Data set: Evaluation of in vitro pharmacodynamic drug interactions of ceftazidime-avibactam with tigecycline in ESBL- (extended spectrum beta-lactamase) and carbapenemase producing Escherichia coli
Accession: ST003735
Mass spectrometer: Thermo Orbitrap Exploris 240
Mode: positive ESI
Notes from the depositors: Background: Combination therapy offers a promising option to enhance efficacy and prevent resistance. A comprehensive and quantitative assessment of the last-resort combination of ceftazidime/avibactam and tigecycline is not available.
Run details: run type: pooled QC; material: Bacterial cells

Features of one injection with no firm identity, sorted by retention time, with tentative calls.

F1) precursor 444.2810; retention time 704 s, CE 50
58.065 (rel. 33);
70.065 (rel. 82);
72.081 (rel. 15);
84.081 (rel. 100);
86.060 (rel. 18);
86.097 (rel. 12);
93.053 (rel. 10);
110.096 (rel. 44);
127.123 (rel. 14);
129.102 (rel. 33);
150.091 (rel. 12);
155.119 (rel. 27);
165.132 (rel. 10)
Best ion formula, uncertain: C20H38N5O6+. The call may need more than this one scan. The spectrum may be mixed.
Peak formulas, by exact mass: 155.119 C8H15N2O+; 150.091 C9H12NO+; 129.102 C6H13N2O+; 127.123 C7H15N2+; 110.096 C7H12N+; 86.097 C5H12N+; 86.060 C4H8NO+; 84.081 C5H10N+; 72.081 C4H10N+; 70.065 C4H8N+; 58.065 C3H8N+

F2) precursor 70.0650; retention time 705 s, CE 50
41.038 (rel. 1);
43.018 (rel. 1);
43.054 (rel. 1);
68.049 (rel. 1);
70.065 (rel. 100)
Composition C4H8N+; not identified further. May be an in-source fragment.

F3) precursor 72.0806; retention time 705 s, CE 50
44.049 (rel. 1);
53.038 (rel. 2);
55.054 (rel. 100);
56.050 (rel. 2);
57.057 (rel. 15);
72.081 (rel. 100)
Composition C4H10N+; not identified further.
Peak formulas, by exact mass: 72.081 C4H10N+ (precursor); 55.054 C4H7+

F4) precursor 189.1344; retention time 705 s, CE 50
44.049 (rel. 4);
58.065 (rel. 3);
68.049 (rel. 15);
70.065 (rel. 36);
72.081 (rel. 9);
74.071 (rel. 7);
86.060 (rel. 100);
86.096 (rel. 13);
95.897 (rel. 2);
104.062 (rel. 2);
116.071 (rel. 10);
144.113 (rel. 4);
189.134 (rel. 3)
Ion C7H17N4O2+, likely [M+H]+ of C7H16N4O2; structure open. Likely class: Carboxylic acids and derivatives. The spectrum may be mixed.
Peak formulas, by exact mass: 189.134 C7H17N4O2+ (precursor); 116.071 C5H10NO2+; 86.096 C5H12N+; 86.060 C4H8NO+; 72.081 C4H10N+; 70.065 C4H8N+; 68.049 C4H6N+; 44.049 C2H6N+
Ranked candidates for C7H16N4O2 [M+H]+: Targinine, CNC(=N)NCCCC(N)C(=O)O, p=25%; N(5)-methyl-arginine, CN(CCCC(N)C(=O)O)C(=N)N, p=12%; none of these, p=63%

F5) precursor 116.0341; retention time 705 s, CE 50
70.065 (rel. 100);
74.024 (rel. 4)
Composition C4H6NO3+; not identified further. This ion alone may not settle the call. Some main peaks are unassigned, so the spectrum may be mixed. The spectrum may be mixed.

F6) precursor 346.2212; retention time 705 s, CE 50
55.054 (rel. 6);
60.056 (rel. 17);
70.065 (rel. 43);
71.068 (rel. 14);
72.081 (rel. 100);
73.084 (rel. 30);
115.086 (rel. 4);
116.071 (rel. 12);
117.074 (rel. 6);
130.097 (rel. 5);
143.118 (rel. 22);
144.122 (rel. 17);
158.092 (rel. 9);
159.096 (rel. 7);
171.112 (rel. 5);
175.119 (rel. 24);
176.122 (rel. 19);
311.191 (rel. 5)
Small ions: 171.112 C8H15N2O2+, 158.092 C6H12N3O2+, 143.118 C7H15N2O+, 130.097 C5H12N3O+, 116.071 C5H10NO2+, 72.081 C4H10N+, 70.065 C4H8N+, 55.054 C4H7+. The spectrum may be mixed.

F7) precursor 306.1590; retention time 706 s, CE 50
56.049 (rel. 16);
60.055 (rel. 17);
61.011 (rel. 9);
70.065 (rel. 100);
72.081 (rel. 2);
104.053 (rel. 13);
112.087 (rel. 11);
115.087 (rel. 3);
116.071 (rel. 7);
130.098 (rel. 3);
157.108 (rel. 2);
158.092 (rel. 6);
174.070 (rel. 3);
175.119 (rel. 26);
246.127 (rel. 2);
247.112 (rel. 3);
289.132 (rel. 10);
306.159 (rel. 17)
[M+H]+ of C11H23N5O3S; a weak lead is methionylarginine, CSCCC(N)C(=O)NC(CCCNC(=N)N)C(=O)O or something close to it. Likely class: Carboxylic acids and derivatives.
Peak formulas, by exact mass: 306.159 C11H24N5O3S+ (precursor); 289.132 C11H21N4O3S+; 175.119 C6H15N4O2+; 158.092 C6H12N3O2+; 116.071 C5H10NO2+; 112.087 C5H10N3+; 104.053 C4H10NS+; 70.065 C4H8N+; 61.011 C2H5S+; 56.049 C3H6N+
Ranked candidates for C11H23N5O3S [M+H]+: methionylarginine, CSCCC(N)C(=O)NC(CCCNC(=N)N)C(=O)O, p=20%; Arginylmethionine, CSCCC(NC(=O)C(N)CCCNC(=N)N)C(=O)O, p=10%; none of these, p=70%

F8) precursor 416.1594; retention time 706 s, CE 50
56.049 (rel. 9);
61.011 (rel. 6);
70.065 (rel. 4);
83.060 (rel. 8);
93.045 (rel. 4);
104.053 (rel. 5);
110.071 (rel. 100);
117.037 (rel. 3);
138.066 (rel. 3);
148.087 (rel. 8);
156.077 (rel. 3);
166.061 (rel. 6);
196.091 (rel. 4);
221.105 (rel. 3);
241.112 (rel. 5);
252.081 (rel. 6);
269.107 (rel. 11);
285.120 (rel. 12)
[M+H]+ of C16H25N5O6S; a weak lead is CSCCC(N)C(=O)NC(Cc1cnc[nH]1)C(=O)NC(CCC(=O)O)C(=O)O or something close to it. Likely class: Polypeptides.
Peak formulas, by exact mass: 285.120 C11H17N4O5+; 269.107 C11H17N4O2S+; 241.112 C10H17N4OS+; 196.091 C9H14N3S+; 166.061 C7H8N3O2+; 148.087 C8H10N3+; 110.071 C5H8N3+; 104.053 C4H10NS+; 93.045 C5H5N2+; 83.060 C4H7N2+; 61.011 C2H5S+; 56.049 C3H6N+
Ranked candidates for C16H25N5O6S [M+H]+: CSCCC(N)C(=O)NC(Cc1cnc[nH]1)C(=O)NC(CCC(=O)O)C(=O)O, p=63%; none of these, p=37%

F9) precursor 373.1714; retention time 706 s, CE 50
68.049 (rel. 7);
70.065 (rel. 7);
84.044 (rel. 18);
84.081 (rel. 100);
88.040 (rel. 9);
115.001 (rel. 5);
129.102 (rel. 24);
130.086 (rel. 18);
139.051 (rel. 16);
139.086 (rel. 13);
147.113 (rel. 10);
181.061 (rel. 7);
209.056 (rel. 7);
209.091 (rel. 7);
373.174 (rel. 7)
[M+H-H2O]+ of C15H26N4O8; a weak lead is Glu-Asp-Lys, NCCCCC(NC(=O)C(CC(=O)O)NC(=O)C(N)CCC(=O)O)C(=O)O or something close to it.
Peak formulas, by exact mass: 373.174 C15H25N4O7+ (precursor); 209.091 C10H13N2O3+; 209.056 C9H9N2O4+; 181.061 C8H9N2O3+; 147.113 C6H15N2O2+; 139.086 C7H11N2O+; 139.051 C6H7N2O2+; 130.086 C6H12NO2+; 129.102 C6H13N2O+; 88.040 C3H6NO2+; 84.081 C5H10N+; 84.044 C4H6NO+; 70.065 C4H8N+; 68.049 C4H6N+
Ranked candidates: Glu-Asp-Lys, NCCCCC(NC(=O)C(CC(=O)O)NC(=O)C(N)CCC(=O)O)C(=O)O as [M+H-H2O]+, p=22%; PyroGlu-Asp-Lys, NCCCCC(NC(=O)C(CC(=O)O)NC(=O)C1CCC(=O)N1)C(=O)O as [M+H]+, p=20%; none of these, p=58%

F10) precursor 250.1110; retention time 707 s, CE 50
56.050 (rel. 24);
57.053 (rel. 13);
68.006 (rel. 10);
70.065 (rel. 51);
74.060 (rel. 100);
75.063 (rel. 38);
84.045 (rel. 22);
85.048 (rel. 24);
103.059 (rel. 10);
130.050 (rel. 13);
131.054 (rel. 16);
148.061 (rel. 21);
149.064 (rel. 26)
Ion C9H17N2O6+, likely [M+H]+ of C9H16N2O6; structure open. Likely class: Carboxylic acids and derivatives. What was isolated is the M+1 isotope of that ion.

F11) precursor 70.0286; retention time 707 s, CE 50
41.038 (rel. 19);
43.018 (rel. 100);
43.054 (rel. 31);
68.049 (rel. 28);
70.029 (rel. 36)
Composition C3H4NO+; not identified further. The spectrum may be mixed.
Peak formulas, by exact mass: 70.029 C3H4NO+ (precursor); 43.018 C2H3O+

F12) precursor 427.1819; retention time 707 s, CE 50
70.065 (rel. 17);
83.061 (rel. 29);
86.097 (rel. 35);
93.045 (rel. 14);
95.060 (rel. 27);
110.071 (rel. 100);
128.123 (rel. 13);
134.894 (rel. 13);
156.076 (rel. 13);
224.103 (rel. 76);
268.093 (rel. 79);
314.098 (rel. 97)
Tentative formulas, best first: C18H27N4O8+, score 0.64. If right, neutral C18H26N4O8, [M+H]+. Under C18H27N4O8+: main product ions: 314.098 C12H16N3O7+, 268.093 C11H14N3O5+, 224.103 C10H14N3O3+, 110.071 C5H8N3+, 95.060 C5H7N2+, 93.045 C5H5N2+, 86.097 C5H12N+, 83.061 C4H7N2+, 70.065 C4H8N+. Mass differences fit C8H13NO5 to 224.103.

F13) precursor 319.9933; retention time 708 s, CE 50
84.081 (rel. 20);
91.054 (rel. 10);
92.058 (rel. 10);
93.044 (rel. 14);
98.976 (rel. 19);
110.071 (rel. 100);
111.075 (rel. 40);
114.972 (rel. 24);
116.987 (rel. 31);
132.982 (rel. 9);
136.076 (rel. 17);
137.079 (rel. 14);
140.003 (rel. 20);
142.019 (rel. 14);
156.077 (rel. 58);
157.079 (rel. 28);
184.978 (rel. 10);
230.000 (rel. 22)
Small ions: 110.071 C5H8N3+, 93.044 C5H5N2+, 91.054 C7H7+, 84.081 C5H10N+.

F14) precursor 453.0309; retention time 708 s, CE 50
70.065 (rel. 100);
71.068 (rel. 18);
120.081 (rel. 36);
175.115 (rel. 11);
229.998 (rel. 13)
Small ions: 120.081 C8H10N+, 70.065 C4H8N+.

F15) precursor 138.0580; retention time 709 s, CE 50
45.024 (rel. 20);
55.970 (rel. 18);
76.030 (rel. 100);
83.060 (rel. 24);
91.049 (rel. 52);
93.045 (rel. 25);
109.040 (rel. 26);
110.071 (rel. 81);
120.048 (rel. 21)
Mass differences fit H2O to 120.048.
